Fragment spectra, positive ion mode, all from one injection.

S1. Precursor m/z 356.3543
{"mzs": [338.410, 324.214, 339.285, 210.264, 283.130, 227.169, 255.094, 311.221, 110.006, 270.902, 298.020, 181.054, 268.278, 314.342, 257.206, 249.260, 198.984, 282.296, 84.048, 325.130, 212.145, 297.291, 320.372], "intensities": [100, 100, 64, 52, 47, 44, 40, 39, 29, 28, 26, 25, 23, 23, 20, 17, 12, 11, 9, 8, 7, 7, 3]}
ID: Best ion formula, uncertain: C22H46NO2+. Some main peaks are unassigned, so the spectrum may be mixed. RT = 4.1 min

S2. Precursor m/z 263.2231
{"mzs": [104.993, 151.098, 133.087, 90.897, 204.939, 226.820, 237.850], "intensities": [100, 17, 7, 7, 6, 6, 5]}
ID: Ion formula C14H31O4+; adduct and structure open. This scan alone may not settle the call. Some main peaks are unassigned, so the spectrum may be mixed. RT = 5.0 min

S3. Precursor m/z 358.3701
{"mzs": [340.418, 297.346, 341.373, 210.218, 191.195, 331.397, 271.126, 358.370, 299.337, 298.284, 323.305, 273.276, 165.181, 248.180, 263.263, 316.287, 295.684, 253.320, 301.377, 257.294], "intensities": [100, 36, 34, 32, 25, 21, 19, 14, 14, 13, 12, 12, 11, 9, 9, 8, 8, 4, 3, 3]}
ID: Best ion formula, uncertain: C22H48NO2+. This scan alone may not settle the call. Some main peaks are unassigned, so the spectrum may be mixed. RT = 4.0 min

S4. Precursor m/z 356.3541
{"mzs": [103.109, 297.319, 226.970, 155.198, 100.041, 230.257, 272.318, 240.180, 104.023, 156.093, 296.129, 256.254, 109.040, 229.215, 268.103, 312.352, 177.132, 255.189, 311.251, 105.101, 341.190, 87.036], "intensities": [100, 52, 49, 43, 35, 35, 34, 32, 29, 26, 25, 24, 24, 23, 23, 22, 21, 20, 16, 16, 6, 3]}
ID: Best ion formula, uncertain: C22H46NO2+. Some main peaks are unassigned, so the spectrum may be mixed. RT = 4.7 min

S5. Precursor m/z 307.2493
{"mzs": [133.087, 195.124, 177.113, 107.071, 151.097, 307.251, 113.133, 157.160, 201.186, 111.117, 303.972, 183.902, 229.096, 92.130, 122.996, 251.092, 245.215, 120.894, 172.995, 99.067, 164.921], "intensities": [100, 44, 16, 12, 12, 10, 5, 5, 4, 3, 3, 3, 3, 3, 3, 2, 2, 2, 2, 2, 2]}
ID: Fragments: 195.124 C8H19O5+, 177.113 C8H17O4+, 133.087 C6H13O3+. [M+H]+ of C16H34O5, probably CCCCCCCCOCCOCCOCCOCCO. RT = 4.9 min.
Chance of each structure for C16H34O5 [M+H]+: 0.82 CCCCCCCCOCCOCCOCCOCCO; 0.18 other

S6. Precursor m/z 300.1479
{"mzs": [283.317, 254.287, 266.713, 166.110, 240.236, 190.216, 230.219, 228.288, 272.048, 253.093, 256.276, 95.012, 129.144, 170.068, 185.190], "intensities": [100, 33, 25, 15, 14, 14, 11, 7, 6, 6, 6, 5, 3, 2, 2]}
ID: Best ion formula, uncertain: C14H23ClN3O2+. This scan alone may not settle the call. Some main peaks are unassigned, so the spectrum may be mixed. RT = 4.4 min

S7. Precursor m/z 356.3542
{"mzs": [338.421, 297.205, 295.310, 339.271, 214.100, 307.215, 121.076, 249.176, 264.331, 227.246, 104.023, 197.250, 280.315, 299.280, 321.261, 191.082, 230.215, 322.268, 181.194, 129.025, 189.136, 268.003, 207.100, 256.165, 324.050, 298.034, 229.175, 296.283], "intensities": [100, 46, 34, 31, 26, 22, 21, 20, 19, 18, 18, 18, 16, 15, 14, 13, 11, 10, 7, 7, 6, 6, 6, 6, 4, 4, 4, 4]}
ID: Best ion formula, uncertain: C22H46NO2+. Some main peaks are unassigned, so the spectrum may be mixed. RT = 4.9 min

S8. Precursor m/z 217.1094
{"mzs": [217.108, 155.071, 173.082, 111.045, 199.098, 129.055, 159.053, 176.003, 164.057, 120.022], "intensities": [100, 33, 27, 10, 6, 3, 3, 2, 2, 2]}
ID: Neutral losses: H2O to 199.098. Low-mass fragments fit 173.082 C8H13O4+, 155.071 C8H11O3+, 129.055 C6H9O3+, 111.045 C6H7O2+. RT = 3.7 min

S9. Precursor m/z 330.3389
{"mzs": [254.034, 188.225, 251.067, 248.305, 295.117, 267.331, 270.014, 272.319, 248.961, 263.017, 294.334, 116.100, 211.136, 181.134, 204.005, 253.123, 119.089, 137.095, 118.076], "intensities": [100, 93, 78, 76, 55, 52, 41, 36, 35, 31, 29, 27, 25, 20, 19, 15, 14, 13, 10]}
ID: Best ion formula, uncertain: C20H44NO2+. This scan alone may not settle the call. Some main peaks are unassigned, so the spectrum may be mixed. RT = 3.8 min

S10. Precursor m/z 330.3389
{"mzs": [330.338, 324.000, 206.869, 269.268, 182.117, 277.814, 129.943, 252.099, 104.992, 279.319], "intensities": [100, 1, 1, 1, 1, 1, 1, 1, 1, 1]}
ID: Best ion formula, uncertain: C20H44NO2+. This scan alone may not settle the call. RT = 3.8 min

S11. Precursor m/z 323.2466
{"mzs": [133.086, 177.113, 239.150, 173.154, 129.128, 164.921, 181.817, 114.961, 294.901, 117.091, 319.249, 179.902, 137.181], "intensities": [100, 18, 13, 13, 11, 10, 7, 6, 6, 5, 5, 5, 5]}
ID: Low-mass fragments fit 173.154 C10H21O2+, 129.128 C8H17O+, 117.091 C6H13O2+. RT = 3.7 min

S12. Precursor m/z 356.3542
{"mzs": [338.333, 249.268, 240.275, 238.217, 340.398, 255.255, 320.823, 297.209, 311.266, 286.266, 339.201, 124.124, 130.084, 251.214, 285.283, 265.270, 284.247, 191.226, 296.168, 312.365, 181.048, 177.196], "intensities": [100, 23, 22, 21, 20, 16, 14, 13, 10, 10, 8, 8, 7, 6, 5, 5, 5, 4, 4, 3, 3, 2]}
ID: Best ion formula, uncertain: C22H46NO2+. Some main peaks are unassigned, so the spectrum may be mixed. RT = 4.5 min

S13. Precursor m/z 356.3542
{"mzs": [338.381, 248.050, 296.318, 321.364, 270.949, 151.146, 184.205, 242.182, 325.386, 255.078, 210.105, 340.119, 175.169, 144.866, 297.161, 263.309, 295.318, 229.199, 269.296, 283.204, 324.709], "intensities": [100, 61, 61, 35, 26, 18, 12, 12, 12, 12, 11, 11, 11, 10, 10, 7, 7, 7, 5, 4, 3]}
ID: Best ion formula, uncertain: C22H46NO2+. Some main peaks are unassigned, so the spectrum may be mixed. RT = 5.3 min

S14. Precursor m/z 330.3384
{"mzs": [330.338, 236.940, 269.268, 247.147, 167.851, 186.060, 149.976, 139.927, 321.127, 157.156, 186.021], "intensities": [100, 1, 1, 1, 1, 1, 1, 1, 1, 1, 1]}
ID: Best ion formula, uncertain: C20H44NO2+. RT = 4.1 min

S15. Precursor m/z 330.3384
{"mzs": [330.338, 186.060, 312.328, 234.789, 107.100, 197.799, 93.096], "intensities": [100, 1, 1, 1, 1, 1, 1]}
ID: Best ion formula, uncertain: C20H44NO2+. RT = 4.5 min

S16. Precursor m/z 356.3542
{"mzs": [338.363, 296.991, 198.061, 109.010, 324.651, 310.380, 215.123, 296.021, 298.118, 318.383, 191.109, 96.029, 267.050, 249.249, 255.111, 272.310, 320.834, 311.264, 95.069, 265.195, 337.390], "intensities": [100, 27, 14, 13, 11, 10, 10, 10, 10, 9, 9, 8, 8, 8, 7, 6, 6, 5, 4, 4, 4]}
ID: Best ion formula, uncertain: C22H46NO2+. Some main peaks are unassigned, so the spectrum may be mixed. RT = 3.8 min

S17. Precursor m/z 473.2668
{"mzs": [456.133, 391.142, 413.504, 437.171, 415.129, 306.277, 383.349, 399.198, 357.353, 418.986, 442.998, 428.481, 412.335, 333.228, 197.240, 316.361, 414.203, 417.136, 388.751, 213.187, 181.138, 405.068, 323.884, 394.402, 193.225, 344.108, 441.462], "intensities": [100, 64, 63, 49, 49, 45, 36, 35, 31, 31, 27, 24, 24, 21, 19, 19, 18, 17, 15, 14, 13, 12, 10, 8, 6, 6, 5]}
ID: Best ion formula, uncertain: C26H37N2O6+. Another ion of the same compound would help confirm this. Some main peaks are unassigned, so the spectrum may be mixed. RT = 3.7 min

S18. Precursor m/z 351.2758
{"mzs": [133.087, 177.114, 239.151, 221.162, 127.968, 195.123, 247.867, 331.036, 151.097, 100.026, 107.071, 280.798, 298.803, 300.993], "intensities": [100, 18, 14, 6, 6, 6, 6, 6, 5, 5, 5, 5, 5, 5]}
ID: Fragments: 239.151 C10H23O6+, 195.123 C8H19O5+, 177.114 C8H17O4+, 133.087 C6H13O3+. [M+H]+ of C18H38O6; best candidate, uncertain: 3,6,9,12,15-Pentaoxatricosan-1-ol, CCCCCCCCOCCOCCOCCOCCOCCO. Class: Organooxygen compounds. RT = 4.8 min.
Chance of each structure for C18H38O6 [M+H]+: 0.68 3,6,9,12,15-Pentaoxatricosan-1-ol, CCCCCCCCOCCOCCOCCOCCOCCO; 0.32 other

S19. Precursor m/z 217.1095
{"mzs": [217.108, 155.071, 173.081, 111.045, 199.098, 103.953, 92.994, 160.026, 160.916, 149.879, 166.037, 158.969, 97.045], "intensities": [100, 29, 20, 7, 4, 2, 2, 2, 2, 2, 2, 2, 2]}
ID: Low-mass fragments fit 173.081 C8H13O4+, 155.071 C8H11O3+. RT = 4.1 min

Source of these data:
Organism: Homo sapiens
Mass spectrometer: LTQ Orbitrap Velos
Strain: HEK293T
Treatment: viral protein NSP12 plasmid
Material: cells
Time: 48 h
Dataset: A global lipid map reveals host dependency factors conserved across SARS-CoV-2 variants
